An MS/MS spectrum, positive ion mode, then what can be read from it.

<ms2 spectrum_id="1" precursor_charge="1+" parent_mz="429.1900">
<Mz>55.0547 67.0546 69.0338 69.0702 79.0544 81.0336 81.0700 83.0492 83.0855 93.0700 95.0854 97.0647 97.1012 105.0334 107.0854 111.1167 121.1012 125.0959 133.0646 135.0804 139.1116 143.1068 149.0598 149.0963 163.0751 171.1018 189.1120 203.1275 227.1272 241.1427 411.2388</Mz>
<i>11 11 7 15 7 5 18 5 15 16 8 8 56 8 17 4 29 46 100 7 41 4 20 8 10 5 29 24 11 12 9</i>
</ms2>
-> Best ion formula, uncertain: C24H29O7+. A better scan would help confirm this. Confidence 0.78. Elutes at 4.2 min.

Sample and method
Species: Homo sapiens
Mass spectrometer: Q Exactive
Run details: extract: ethanol-water (1:1); material: skin swab; treatment: bacteriophage therapy with antibiotics; time: day 7; clinical group: Staphylococcus aureus device infection; method: C18 reverse phase, positive ESI, Q Exactive
Project: Bacteriophage
Accession: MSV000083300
